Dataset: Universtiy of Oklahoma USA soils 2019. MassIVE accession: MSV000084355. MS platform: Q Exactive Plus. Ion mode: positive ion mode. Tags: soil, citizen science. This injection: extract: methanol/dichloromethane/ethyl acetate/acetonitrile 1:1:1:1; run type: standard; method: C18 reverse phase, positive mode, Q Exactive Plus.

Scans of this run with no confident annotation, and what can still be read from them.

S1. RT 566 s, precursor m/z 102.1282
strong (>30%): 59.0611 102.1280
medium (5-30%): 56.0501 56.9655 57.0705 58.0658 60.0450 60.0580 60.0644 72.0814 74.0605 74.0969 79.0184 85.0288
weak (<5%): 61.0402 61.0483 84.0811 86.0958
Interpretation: Ion formula C6H16N+; adduct and structure open.

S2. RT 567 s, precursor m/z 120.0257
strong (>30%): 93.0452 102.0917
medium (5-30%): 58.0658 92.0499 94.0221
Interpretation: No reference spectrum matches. Formula: undetermined.

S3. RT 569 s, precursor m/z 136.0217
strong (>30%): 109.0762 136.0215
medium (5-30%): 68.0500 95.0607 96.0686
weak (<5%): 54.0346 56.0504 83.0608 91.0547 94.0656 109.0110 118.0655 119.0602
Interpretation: Tentative composition C7H6NS+. The call may need more than this one scan.

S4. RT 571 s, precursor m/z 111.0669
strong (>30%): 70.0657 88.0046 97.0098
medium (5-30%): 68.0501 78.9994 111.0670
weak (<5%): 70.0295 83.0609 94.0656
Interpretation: Tentative composition C4H7N4+. The call may need more than this one scan.

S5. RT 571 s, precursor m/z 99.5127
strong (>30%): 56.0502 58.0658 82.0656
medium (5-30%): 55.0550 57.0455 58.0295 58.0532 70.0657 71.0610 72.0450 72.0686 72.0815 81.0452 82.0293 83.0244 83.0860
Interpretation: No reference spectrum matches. Formula: undetermined.

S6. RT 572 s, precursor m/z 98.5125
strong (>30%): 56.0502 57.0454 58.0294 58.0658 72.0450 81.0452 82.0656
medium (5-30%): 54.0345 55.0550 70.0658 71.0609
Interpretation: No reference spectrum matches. Formula: undetermined.

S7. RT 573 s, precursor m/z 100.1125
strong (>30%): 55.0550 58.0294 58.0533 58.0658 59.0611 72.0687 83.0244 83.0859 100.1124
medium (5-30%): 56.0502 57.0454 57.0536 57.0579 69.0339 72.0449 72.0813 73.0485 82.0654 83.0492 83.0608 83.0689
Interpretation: Ion formula C6H14N+; adduct and structure open. This scan alone may not settle the call.

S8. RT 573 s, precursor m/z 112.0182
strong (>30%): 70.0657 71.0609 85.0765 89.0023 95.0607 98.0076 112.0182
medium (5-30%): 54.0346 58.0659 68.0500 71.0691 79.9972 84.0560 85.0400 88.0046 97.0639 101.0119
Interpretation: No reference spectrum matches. Formula: undetermined.

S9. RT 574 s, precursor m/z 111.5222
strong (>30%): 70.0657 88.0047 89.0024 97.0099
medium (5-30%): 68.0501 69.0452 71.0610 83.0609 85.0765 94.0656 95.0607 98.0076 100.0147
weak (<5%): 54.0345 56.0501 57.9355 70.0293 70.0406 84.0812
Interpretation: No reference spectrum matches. Formula: undetermined.

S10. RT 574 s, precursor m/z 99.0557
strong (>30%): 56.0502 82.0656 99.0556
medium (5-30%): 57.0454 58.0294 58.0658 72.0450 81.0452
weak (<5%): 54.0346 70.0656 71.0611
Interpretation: Likely formula C4H6N2O ([M+H]+, ion C4H7N2O+).
Peak assignments: 99.0556: C4H7N2O+ precursor; 81.0452: C4H5N2+ loss of H2O; 72.0450: C3H6NO+ loss of HCN; 71.0611: C3H7N2+ loss of CO; 58.0294: C2H4NO+ loss of C2H3N; 57.0454: C2H5N2+ loss of C2H2O; 56.0502: C3H6N+ loss of HNCO; 54.0346: C3H4N+ loss of CH3NO

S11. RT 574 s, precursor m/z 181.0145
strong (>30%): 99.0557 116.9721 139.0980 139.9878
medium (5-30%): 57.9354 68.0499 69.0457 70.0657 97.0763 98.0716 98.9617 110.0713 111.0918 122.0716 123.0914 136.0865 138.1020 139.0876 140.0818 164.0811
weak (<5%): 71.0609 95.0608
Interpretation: Reads as inorganic or metal-containing ion.

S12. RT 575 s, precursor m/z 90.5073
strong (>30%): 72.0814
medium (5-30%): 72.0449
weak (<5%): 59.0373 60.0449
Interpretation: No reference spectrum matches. Formula: undetermined.

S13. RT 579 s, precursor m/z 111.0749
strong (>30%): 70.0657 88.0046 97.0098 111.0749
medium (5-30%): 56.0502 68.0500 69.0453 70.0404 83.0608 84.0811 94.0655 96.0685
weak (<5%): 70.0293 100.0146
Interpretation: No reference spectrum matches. Formula: undetermined.

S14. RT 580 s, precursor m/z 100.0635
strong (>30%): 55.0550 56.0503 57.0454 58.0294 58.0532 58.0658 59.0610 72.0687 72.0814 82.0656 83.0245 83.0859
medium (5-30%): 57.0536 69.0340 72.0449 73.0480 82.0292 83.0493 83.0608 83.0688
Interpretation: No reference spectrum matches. Formula: undetermined. Losses from the precursor: CO to 72.0687, C2H2O to 58.0532. Small ions: 83.0608 C4H7N2+, 72.0449 C3H6NO+, 69.0340 C4H5O+, 59.0610 C2H7N2+, 58.0658 C3H8N+, 58.0294 C2H4NO+, 57.0454 C2H5N2+, 55.0550 C4H7+.

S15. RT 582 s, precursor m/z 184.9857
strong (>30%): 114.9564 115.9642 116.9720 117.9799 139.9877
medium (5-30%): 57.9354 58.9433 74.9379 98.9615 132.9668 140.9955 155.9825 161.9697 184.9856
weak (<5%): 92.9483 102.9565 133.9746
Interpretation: Reads as inorganic or metal-containing ion.

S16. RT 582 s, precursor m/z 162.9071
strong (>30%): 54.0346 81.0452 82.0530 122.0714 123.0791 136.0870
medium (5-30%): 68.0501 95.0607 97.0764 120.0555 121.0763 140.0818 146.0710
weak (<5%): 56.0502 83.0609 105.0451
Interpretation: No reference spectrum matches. Formula: undetermined.

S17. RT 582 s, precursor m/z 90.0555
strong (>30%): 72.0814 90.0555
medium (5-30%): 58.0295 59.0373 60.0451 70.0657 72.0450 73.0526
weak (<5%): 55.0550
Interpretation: Tentative composition C3H8NO2+.

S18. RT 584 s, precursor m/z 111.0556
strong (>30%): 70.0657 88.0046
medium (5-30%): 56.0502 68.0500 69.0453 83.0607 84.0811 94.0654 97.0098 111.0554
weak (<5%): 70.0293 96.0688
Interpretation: Tentative composition C5H7N2O+. Possibly formed in the source.

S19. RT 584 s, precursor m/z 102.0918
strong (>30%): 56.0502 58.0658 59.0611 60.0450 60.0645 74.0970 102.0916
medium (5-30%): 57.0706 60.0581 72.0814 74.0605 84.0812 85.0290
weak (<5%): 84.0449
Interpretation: Ion formula C5H12NO+; adduct and structure open.
Peak assignments: 102.0916: C5H12NO+ precursor; 84.0812: C5H10N+ loss of H2O; 74.0970: C4H12N+ loss of CO; 74.0605: C3H8NO+ loss of C2H4; 72.0814: C4H10N+ loss of CH2O; 60.0450: C2H6NO+ loss of C3H6; 58.0658: C3H8N+ loss of C2H4O; 57.0706: C4H9+ loss of CH3NO; 56.0502: C3H6N+ loss of C2H6O

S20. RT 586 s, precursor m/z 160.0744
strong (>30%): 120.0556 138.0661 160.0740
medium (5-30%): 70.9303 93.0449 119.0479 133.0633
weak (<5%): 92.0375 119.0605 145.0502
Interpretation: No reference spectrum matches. Formula: undetermined. Losses from the precursor: HCN to 133.0633. Small ions: 120.0556 C6H6N3+, 93.0449 C5H5N2+.

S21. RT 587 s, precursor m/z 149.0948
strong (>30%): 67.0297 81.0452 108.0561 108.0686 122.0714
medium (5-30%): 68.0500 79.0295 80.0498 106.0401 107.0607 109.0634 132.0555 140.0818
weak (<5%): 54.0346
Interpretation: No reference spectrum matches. Formula: undetermined. Small ions: 122.0714 C6H8N3+, 107.0607 C6H7N2+, 106.0401 C5H4N3+, 81.0452 C4H5N2+, 80.0498 C5H6N+, 79.0295 C4H3N2+.

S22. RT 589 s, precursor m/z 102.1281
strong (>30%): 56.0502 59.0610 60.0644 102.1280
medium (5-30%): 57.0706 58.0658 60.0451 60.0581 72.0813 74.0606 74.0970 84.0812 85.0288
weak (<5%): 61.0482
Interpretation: Ion formula C6H16N+; adduct and structure open.
